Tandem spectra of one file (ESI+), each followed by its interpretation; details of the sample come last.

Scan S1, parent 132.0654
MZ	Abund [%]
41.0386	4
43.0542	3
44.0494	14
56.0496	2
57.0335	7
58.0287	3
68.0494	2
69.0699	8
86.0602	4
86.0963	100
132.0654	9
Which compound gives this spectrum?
Composition C5H10NO3+; not identified further. Much of the strong signal is not assigned to this ion. The spectrum may be mixed. tR 960 s. Energy setting: 50.

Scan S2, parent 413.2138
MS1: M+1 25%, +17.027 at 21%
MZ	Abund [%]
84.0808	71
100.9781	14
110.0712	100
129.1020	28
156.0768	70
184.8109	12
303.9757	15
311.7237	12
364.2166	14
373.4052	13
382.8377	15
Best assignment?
[M+H]+ of C17H28N6O6; a weak lead is NCCCCC(N)C(=O)NC(CCC(=O)O)C(=O)NC(Cc1cnc[nH]1)C(=O)O or something close to it. Likely class: Polypeptides. Confidence 0.51. tR 961 s. Energy setting: 50.

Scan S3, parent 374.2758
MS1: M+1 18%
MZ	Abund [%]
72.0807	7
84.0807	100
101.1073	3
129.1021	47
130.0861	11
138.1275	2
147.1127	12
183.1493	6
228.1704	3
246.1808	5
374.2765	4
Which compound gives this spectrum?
[M+H]+ of C17H35N5O4; a weak lead is lysylvalyllysine, CC(C)C(NC(=O)C(N)CCCCN)C(=O)NC(CCCCN)C(=O)O or something close to it. Likely class: Polypeptides. Confidence 0.52. tR 961 s. Energy setting: 50.
Structure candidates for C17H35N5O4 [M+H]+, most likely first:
- lysylvalyllysine, CC(C)C(NC(=O)C(N)CCCCN)C(=O)NC(CCCCN)C(=O)O (52%)
- something else (48%)

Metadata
Sample origin: Escherichia coli
Mass spectrometer: Thermo Orbitrap Exploris 240
Dose: 4x MIC
Material: culture supernatant
Time: 0 h
Strain: clinical isolate
Title: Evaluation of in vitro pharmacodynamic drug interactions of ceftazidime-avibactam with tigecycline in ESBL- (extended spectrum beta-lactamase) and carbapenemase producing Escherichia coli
